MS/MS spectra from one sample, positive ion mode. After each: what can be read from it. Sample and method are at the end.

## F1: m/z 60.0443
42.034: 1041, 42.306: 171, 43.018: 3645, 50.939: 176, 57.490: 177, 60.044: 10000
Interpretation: Composition C2H6NO+; not identified further. Possibly formed in the source. Confidence 1.00. tR 16.0 min. CE 50.
Peak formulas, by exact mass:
- m/z 60.044 C2H6NO+ (precursor)
- m/z 43.018 C2H3O+
- m/z 42.034 C2H4N+

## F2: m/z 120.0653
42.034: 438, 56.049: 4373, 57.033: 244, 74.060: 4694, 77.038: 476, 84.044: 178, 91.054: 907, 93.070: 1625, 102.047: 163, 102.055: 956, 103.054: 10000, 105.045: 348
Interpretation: Composition C4H10NO3+; not identified further. tR 16.0 min. CE 50.

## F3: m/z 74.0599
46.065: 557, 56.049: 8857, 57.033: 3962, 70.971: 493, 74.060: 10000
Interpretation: C3H8NO+; most likely C3H7NO as [M+H]+. No structure assigned. Confidence 0.71. tR 16.0 min. CE 50.
Peak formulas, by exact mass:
- m/z 74.060 C3H8NO+ (precursor)
- m/z 57.033 C3H5O+
- m/z 56.049 C3H6N+
- m/z 46.065 C2H8N+
Structure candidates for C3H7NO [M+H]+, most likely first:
- Propanamide, CCC(N)=O (0.08)
- 2-aminoprop-2-en-1-ol, C=C(N)CO (0.08)
- N-Methylacetamide, CNC(C)=O (0.08)
- Aminoacetone, CC(=O)CN (0.08)
- 3-aminoprop-2-en-1-ol, NC=CCO (0.07)
- other (0.61)

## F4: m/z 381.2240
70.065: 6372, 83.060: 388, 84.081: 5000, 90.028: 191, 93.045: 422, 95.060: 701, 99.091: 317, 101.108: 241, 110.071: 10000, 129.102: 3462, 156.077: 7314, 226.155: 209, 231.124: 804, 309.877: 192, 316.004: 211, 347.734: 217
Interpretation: [M+H]+ of C17H28N6O4; a weak lead is NCCCCC(NC(=O)C1CCCN1)C(=O)NC(Cc1cnc[nH]1)C(=O)O or something close to it. Class: Polypeptides. Confidence 0.67. tR 16.0 min. CE 50.
Peak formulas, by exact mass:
- m/z 231.124 C12H15N4O+
- m/z 156.077 C6H10N3O2+
- m/z 129.102 C6H13N2O+
- m/z 110.071 C5H8N3+
- m/z 95.060 C5H7N2+
- m/z 93.045 C5H5N2+
- m/z 84.081 C5H10N+
- m/z 70.065 C4H8N+
Structure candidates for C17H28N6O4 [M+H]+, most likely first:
- NCCCCC(NC(=O)C1CCCN1)C(=O)NC(Cc1cnc[nH]1)C(=O)O (0.67)
- other (0.33)

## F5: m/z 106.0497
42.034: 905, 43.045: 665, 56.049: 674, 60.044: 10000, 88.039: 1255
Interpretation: [M+H]+ of C3H7NO3, probably SERINE, NC(CO)C(=O)O. Class: Carboxylic acids and derivatives. Confidence 0.72. tR 16.0 min. CE 50.
Peak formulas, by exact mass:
- m/z 88.039 C3H6NO2+
- m/z 60.044 C2H6NO+
- m/z 42.034 C2H4N+
Structure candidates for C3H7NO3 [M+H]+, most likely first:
- SERINE, NC(CO)C(=O)O (0.72)
- other (0.28)

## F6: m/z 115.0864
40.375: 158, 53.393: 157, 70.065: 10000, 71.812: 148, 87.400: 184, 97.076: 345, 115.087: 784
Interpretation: Composition C5H11N2O+; not identified further. Class: Carboxylic acids and derivatives. Confidence 1.00. tR 16.0 min. CE 50.
Peak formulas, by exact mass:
- m/z 115.087 C5H11N2O+ (precursor)
- m/z 70.065 C4H8N+
Structure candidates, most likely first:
- 3-aminopiperidin-2-one, NC1CCCNC1=O as [M+H]+ (0.27)
- Ornithine, NCCCC(N)C(=O)O as [M+H-H2O]+ (0.27)
- prolinamide, NC(=O)C1CCCN1 as [M+H]+ (0.07)
- other (0.39)

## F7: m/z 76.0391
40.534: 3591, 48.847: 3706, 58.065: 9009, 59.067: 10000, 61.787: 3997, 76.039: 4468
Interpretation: Best ion formula, uncertain: C2H6NO2+. Much of the strong signal is not assigned to this ion. tR 16.0 min. CE 50.

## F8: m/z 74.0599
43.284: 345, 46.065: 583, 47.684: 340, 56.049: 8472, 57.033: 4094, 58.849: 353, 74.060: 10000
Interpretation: C3H8NO+; most likely C3H7NO as [M+H]+. No structure assigned. Confidence 0.89. tR 15.9 min. CE 50.
Peak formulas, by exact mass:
- m/z 74.060 C3H8NO+ (precursor)
- m/z 57.033 C3H5O+
- m/z 56.049 C3H6N+
- m/z 46.065 C2H8N+
Structure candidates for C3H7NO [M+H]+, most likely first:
- Aminoacetone, CC(=O)CN (0.39)
- Propanamide, CCC(N)=O (0.09)
- 2-aminoprop-2-en-1-ol, C=C(N)CO (0.03)
- other (0.49)

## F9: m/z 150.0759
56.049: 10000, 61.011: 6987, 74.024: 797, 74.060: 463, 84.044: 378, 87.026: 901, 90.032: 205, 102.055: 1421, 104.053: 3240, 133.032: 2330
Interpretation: C5H12NO4+; most likely C5H11NO4 as [M+H]+. No structure assigned. Much of the strong signal is not assigned to this ion. The spectrum may be mixed. tR 15.9 min. CE 50.

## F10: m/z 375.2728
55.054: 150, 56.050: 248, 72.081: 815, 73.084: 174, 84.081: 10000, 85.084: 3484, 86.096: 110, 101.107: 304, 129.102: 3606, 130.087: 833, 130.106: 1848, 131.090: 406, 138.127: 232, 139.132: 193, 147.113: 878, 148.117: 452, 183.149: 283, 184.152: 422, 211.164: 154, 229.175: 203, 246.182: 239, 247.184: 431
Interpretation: Low-mass fragments fit 147.113 C6H15N2O2+, 129.102 C6H13N2O+, 84.081 C5H10N+, 72.081 C4H10N+. The spectrum may be mixed. tR 16.0 min. CE 50.

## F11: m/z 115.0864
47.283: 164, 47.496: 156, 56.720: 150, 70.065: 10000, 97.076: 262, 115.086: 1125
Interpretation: Composition C5H11N2O+; not identified further. Class: Carboxylic acids and derivatives. Confidence 1.00. tR 15.9 min. CE 50.
Peak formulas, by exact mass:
- m/z 115.086 C5H11N2O+ (precursor)
- m/z 70.065 C4H8N+
Structure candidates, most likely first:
- 3-aminopiperidin-2-one, NC1CCCNC1=O as [M+H]+ (0.27)
- Ornithine, NCCCC(N)C(=O)O as [M+H-H2O]+ (0.27)
- prolinamide, NC(=O)C1CCCN1 as [M+H]+ (0.07)
- other (0.39)

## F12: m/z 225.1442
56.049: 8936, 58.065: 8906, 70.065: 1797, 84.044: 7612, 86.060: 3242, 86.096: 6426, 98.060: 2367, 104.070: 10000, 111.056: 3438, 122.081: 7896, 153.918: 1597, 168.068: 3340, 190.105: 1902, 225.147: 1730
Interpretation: Tentative formulas, best first: C8H21N2O5+ (78% of fragment height). Assuming C8H21N2O5+: peaks explained: 122.081 C4H12NO3+, 111.056 C5H7N2O+, 104.070 C4H10NO2+, 98.060 C5H8NO+, 86.096 C5H12N+, 86.060 C4H8NO+, 84.044 C4H6NO+, 70.065 C4H8N+, 58.065 C3H8N+, 56.049 C3H6N+. The spectrum may be mixed. tR 16.0 min. CE 50.

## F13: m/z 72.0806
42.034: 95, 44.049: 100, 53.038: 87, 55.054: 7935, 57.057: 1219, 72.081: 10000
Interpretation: Composition C4H10N+; not identified further. Possibly formed in the source. Confidence 1.00. tR 15.9 min. CE 50.
Peak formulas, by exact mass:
- m/z 72.081 C4H10N+ (precursor)
- m/z 55.054 C4H7+

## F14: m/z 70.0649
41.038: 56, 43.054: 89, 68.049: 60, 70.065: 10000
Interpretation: Composition C4H8N+; not identified further. Confidence 0.99. tR 16.0 min. CE 50.
Peak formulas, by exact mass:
- m/z 70.065 C4H8N+ (precursor)
- m/z 43.054 C3H7+
- m/z 41.038 C3H5+

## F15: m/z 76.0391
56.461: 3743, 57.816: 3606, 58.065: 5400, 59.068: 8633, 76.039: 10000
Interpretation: Best ion formula, uncertain: C2H6NO2+. Much of the strong signal is not assigned to this ion. tR 15.9 min. CE 50.

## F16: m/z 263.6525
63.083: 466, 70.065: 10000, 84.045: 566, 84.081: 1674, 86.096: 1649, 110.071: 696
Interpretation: No annotation. tR 16.0 min. CE 50.

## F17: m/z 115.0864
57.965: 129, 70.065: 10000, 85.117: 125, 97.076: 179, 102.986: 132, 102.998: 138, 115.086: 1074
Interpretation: Composition C5H11N2O+; not identified further. Confidence 1.00. tR 16.1 min. CE 50.
Peak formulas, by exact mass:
- m/z 115.086 C5H11N2O+ (precursor)
- m/z 70.065 C4H8N+
Structure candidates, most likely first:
- Ornithine, NCCCC(N)C(=O)O as [M+H-H2O]+ (0.30)
- prolinamide, NC(=O)C1CCCN1 as [M+H]+ (0.06)
- 3-aminopiperidin-2-one, NC1CCCNC1=O as [M+H]+ (0.03)
- other (0.61)

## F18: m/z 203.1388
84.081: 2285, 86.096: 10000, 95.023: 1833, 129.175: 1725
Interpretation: Composition C9H19N2O3+; not identified further. Confidence 0.98. tR 15.9 min. CE 50.
Peak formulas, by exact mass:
- m/z 95.023 C4H3N2O+
- m/z 86.096 C5H12N+
- m/z 84.081 C5H10N+
Structure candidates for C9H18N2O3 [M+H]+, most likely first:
- Leu-ala, CC(C)CC(N)C(=O)NC(C)C(=O)O (0.10)
- Ala-Leu, CC(C)CC(NC(=O)C(C)N)C(=O)O (0.04)
- Ala-Ile, CCC(C)C(NC(=O)C(C)N)C(=O)O (0.04)
- other (0.82)

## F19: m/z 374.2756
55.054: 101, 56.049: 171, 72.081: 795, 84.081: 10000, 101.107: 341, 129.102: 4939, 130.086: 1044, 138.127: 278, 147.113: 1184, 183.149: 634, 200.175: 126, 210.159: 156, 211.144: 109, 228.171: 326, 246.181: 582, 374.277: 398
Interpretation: [M+H]+ of C17H35N5O4; a weak lead is lysylvalyllysine, CC(C)C(NC(=O)C(N)CCCCN)C(=O)NC(CCCCN)C(=O)O or something close to it. Class: Polypeptides. Confidence 0.52. tR 15.9 min. CE 50.
Peak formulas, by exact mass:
- m/z 374.277 C17H36N5O4+ (precursor)
- m/z 246.181 C11H24N3O3+
- m/z 183.149 C10H19N2O+
- m/z 147.113 C6H15N2O2+
- m/z 130.086 C6H12NO2+
- m/z 129.102 C6H13N2O+
- m/z 84.081 C5H10N+
- m/z 72.081 C4H10N+
Structure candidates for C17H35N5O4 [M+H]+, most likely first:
- lysylvalyllysine, CC(C)C(NC(=O)C(N)CCCCN)C(=O)NC(CCCCN)C(=O)O (0.52)
- other (0.48)

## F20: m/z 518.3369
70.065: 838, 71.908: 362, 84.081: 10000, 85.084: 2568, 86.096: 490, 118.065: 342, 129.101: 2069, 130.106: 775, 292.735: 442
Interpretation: C23H45N6O7+; most likely C23H44N6O7 as [M+H]+. No structure assigned. What was isolated is the M+1 isotope of that ion. Confidence 0.93. tR 16.0 min. CE 50.

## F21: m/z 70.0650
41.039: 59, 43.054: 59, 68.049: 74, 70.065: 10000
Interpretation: Composition C4H8N+; not identified further. Confidence 0.99. tR 15.9 min. CE 50.
Peak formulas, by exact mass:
- m/z 70.065 C4H8N+ (precursor)
- m/z 43.054 C3H7+
- m/z 41.039 C3H5+

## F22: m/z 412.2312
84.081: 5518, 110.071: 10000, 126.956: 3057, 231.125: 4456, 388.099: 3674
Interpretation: [M+K]+ of C17H35N5O4; a weak lead is lysylvalyllysine, CC(C)C(NC(=O)C(N)CCCCN)C(=O)NC(CCCCN)C(=O)O or something close to it. This ion alone may not settle the call. Confidence 0.56. tR 16.0 min. CE 50.
Peak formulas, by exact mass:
- m/z 231.125 C12H20KN2+
- m/z 110.071 C5H8N3+
- m/z 84.081 C5H10N+

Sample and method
Organism or sample type: Escherichia coli
Mass spectrometer: Thermo Orbitrap Exploris 240
Run details: treatment: untreated growth control; time: 2 h; material: culture supernatant; strain: clinical isolate; timepoint: 2h; sample source: E coli bacteria medium supernatant
Title: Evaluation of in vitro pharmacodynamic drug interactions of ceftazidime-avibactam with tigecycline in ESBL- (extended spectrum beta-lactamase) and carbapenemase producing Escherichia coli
